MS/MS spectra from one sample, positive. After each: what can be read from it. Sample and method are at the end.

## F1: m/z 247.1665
80.9479 ... 166
116.9741 ... 35
124.0857 ... 1000 [C6H10N3+]
125.0998 ... 25
133.0398 ... 28
133.9907 ... 26
164.0943 ... 41
164.9651 ... 23
165.1025 ... 26
166.1170 ... 36
183.9703 ... 25
190.1131 ... 29
204.9849 ... 22
206.1451 ... 22
218.8786 ... 22
230.1480 ... 43
231.0424 ... 22
247.1689 ... 153
Identity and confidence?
Ion formula probably C12H19N6+. This scan alone may not settle the call. (p = 0.90). Elutes at 845 s.

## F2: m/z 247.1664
80.9468 ... 81
82.9312 ... 38
92.9628 ... 26
123.0435 ... 27
124.0867 ... 1000 [C6H10N3+]
125.0893 ... 34
132.9866 ... 32
148.0874 ... 59
163.0838 ... 21
165.1105 ... 46
171.0775 ... 28
181.9718 ... 27
189.1118 ... 49 [C10H13N4+]
204.1397 ... 29
205.1254 ... 34
206.1441 ... 29
235.8918 ... 27
237.9063 ... 22
247.1670 ... 419 [C12H19N6+ precursor]
What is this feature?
Ion formula C12H19N6+; adduct and structure open. This scan alone may not settle the call. (p = 0.97). Elutes at 846 s.

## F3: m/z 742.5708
79.0539 ... 44 [C6H7+]
83.0610 ... 36
85.0993 ... 47
87.0533 ... 36
101.0624 ... 43
119.0481 ... 40
124.9981 ... 37
145.1017 ... 41
165.0862 ... 51
184.0734 ... 1000
185.0800 ... 127 [C9H13O4+]
234.0533 ... 62
239.0827 ... 37
279.1471 ... 45
281.0530 ... 64
285.0132 ... 62
306.2834 ... 59
338.8098 ... 38
339.2943 ... 36
373.1967 ... 89
374.2012 ... 72
375.2105 ... 46
409.6888 ... 37
410.9545 ... 45
411.8223 ... 36
509.3827 ... 47
572.3091 ... 52
601.5186 ... 129 [C39H69O4+]
602.4875 ... 50
602.5298 ... 55
628.5159 ... 41
630.5900 ... 38
698.3999 ... 38
739.5124 ... 50
740.5567 ... 43
742.5753 ... 220 [C40H82NNaO7P+ precursor]
What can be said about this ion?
Ion formula probably C40H82NNaO7P+. Likely class: Glycerophospholipids. (p = 0.58). Elutes at 847 s.

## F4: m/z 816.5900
124.9995 ... 51 [C2H6O4P+]
126.0030 ... 22
146.9790 ... 30
184.0732 ... 1000 [C5H15NO4P+]
185.0760 ... 119
186.0758 ... 75
264.2681 ... 93 [C18H34N+]
632.6340 ... 22
633.6420 ... 28
757.5258 ... 23
794.6873 ... 25
795.6981 ... 33
804.5488 ... 30
812.6007 ... 137
813.6218 ... 64
813.6814 ... 98
814.6913 ... 54
816.5859 ... 55 [C48H83NO7P+ precursor]
Annotation?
Probably PC O-40:8, C48H82NO7P, as [M+H]+. (p = 0.75). Elutes at 848 s.

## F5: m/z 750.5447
83.0870 ... 37
86.0929 ... 60
87.0538 ... 36
95.0841 ... 57
107.0884 ... 36
117.0732 ... 50
117.0902 ... 35
124.9965 ... 105
129.0561 ... 34
146.9812 ... 84
147.1166 ... 57 [C11H15+]
159.1120 ... 34
164.0084 ... 51
184.0721 ... 1000 [C5H15NO4P+]
184.8873 ... 35
203.1775 ... 56
263.2535 ... 34
326.9093 ... 34
361.2744 ... 327 [C26H35N+•]
362.2823 ... 56 [C26H36N+]
364.2601 ... 54 [C18H39NO4P+]
385.1571 ... 40
387.2870 ... 145 [C25H39O3+]
390.2800 ... 104
391.2726 ... 73
568.5123 ... 116
569.5053 ... 51
570.5173 ... 83
609.5256 ... 128
610.5176 ... 67 [C40H68NO3+]
611.3226 ... 36
692.5072 ... 58
693.5013 ... 35
704.4519 ... 41
747.5231 ... 74
750.5483 ... 276 [C43H77NO7P+ precursor]
What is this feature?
Ion formula C43H77NO7P+; adduct and structure open. Likely class: Glycerophospholipids. This scan alone may not settle the call. (p = 0.93). Elutes at 849 s.

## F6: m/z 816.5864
86.0935 ... 28
124.9988 ... 99 [C2H6O4P+]
184.0735 ... 1000 [C5H15NO4P+]
185.0747 ... 107
186.0792 ... 26
264.2670 ... 49 [C18H34N+]
265.2722 ... 34
632.6225 ... 21
757.5164 ... 21
794.6945 ... 22
795.6944 ... 25
812.6088 ... 144
813.6171 ... 92
813.6896 ... 77
814.6935 ... 53
816.5835 ... 51 [C48H83NO7P+ precursor]
What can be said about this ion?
A weak lead: PC O-40:8, C48H82NO7P, [M+H]+. This scan alone may not settle the call. (p = 0.69). Elutes at 849 s.

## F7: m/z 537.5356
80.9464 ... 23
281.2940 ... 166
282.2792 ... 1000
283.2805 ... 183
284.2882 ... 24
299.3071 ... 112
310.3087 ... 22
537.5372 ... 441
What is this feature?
Ion formula probably C34H69N2O2+. This scan alone may not settle the call. Elutes at 850 s.

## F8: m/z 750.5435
83.0841 ... 52
86.0949 ... 72
93.0698 ... 51 [C7H9+]
95.0833 ... 66
97.0659 ... 36
109.0999 ... 71 [C8H13+]
120.9704 ... 67
124.9993 ... 65 [C2H6O4P+]
145.0978 ... 40
149.1067 ... 43
166.0646 ... 39
171.0130 ... 38
184.0387 ... 46 [C11H6NO2+]
184.0723 ... 1000 [C5H15NO4P+]
185.0757 ... 49
215.0775 ... 41
217.0858 ... 36
236.2351 ... 36
273.1909 ... 35
361.2749 ... 448 [C26H35N+•]
362.2756 ... 109
365.2605 ... 35
387.2794 ... 36
390.2823 ... 74
391.2737 ... 60
416.7121 ... 42
518.6075 ... 40
568.5032 ... 94
569.4998 ... 47
609.5191 ... 130
610.5353 ... 55
611.5392 ... 38
693.5146 ... 36
746.5147 ... 35
748.4885 ... 39
750.5378 ... 130 [C43H77NO7P+ precursor]
What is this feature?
Ion formula probably C43H77NO7P+. Likely class: Glycerophospholipids. (p = 0.75). Elutes at 850 s.

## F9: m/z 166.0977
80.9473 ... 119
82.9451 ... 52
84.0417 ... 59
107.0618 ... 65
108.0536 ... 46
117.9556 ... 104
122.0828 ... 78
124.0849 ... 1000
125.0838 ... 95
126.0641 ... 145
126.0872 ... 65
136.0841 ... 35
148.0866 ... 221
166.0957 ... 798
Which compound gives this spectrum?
Ion formula C8H12N3O+; adduct and structure open. This scan alone may not settle the call. Elutes at 851 s.

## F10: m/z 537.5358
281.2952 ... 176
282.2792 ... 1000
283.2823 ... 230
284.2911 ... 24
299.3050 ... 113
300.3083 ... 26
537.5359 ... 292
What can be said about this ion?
Ion formula C34H69N2O2+; adduct and structure open. Elutes at 852 s.

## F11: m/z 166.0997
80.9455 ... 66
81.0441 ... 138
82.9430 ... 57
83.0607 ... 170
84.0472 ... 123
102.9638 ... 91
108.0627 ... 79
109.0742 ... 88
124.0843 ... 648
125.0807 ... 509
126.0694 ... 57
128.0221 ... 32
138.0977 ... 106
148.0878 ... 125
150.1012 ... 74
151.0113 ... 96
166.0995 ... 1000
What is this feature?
Ion formula probably C6H17NO2P+. May be an in-source fragment. Elutes at 852 s.

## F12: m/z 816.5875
86.0946 ... 41
125.0014 ... 63
146.9807 ... 32
166.0627 ... 30
184.0727 ... 1000 [C5H15NO4P+]
185.0763 ... 113
186.0768 ... 39
559.5250 ... 24
804.5466 ... 31
805.5591 ... 23
812.6127 ... 141
813.6036 ... 75
813.6899 ... 130
814.6953 ... 52
816.5853 ... 42 [C48H83NO7P+ precursor]
Annotation?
A weak lead: PC O-40:8, C48H82NO7P, [M+H]+. This scan alone may not settle the call. (p = 0.69). Elutes at 854 s.

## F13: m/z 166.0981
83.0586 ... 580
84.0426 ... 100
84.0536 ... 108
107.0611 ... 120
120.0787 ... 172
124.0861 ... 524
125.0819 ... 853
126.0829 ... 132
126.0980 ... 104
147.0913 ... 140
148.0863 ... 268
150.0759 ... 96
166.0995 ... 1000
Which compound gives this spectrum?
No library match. Formula: undetermined. Precursor loses H2O to 148.0863, C2H2O to 124.0861. Fragments with one fitting formula: 148.0863 C8H10N3+, 124.0861 C6H10N3+. Elutes at 854 s.

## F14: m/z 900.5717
86.0942 ... 228
97.1091 ... 160
139.0722 ... 127 [C6H12NaO2+]
147.0110 ... 190
163.0199 ... 202 [C3H8NaO6+]
168.0334 ... 160
184.0771 ... 228
236.2327 ... 127
305.9787 ... 1000
306.9810 ... 160
319.1518 ... 142 [C18H23O5+]
334.1993 ... 134 [C19H28NO4+]
341.3001 ... 220
342.7739 ... 187
443.2722 ... 146 [C34H35+]
520.8100 ... 179
545.2195 ... 131
558.1434 ... 164
559.5121 ... 216
573.4890 ... 164 [C40H63NO+•]
649.5097 ... 351
650.5266 ... 451
651.5237 ... 127
666.9910 ... 157
692.4919 ... 224
730.6304 ... 157 [C46H84NO5+]
734.7578 ... 146
753.6302 ... 175
773.5100 ... 179 [C45H74O8P+]
804.5396 ... 235
832.5858 ... 966
833.5884 ... 537 [C48H84NO8P+•]
834.5989 ... 168
835.6082 ... 127
866.5405 ... 131
896.6694 ... 134
Annotation?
Ion formula probably C49H84NNaO10P+. This ion alone may not settle the call. (p = 0.62). Elutes at 855 s.

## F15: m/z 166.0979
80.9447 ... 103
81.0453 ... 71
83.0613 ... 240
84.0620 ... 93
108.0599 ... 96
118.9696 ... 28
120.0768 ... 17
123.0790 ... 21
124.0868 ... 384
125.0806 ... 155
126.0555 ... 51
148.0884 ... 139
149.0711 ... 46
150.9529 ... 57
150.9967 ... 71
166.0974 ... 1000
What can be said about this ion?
Ion formula probably C8H12N3O+. This scan alone may not settle the call. Elutes at 856 s.

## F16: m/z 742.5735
86.0947 ... 55
124.9976 ... 113
184.0744 ... 1000 [C12H10NO+]
185.0776 ... 128
205.1080 ... 52
213.1099 ... 55
236.0835 ... 65
255.1265 ... 60
257.0001 ... 86
263.0787 ... 74
332.2947 ... 58 [C22H38NO+]
339.0413 ... 58
373.2160 ... 113
395.2055 ... 70
397.0138 ... 70
424.0920 ... 52
458.9373 ... 55
462.8580 ... 57
465.2269 ... 63
473.2322 ... 87
480.3503 ... 52
537.3340 ... 66
559.5197 ... 73
599.4925 ... 52
602.5289 ... 121
606.0073 ... 65
614.8673 ... 58
738.5642 ... 53
738.6163 ... 70
739.5097 ... 55
739.5476 ... 87
739.6682 ... 66
740.4143 ... 65
740.5522 ... 102
740.6938 ... 76
742.5792 ... 275 [C42H81NO7P+ precursor]
What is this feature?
Probably PC O-34:3, C42H80NO7P, as [M+H]+. (p = 0.88). Elutes at 856 s.

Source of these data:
Sample origin: Homo sapiens
Acquired on: maXis 4G
Preparation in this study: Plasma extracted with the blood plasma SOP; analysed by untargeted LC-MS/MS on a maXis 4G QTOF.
Clinical group: liver cirrhosis
Material: blood plasma
Dataset: Nobel twin study blood plasma
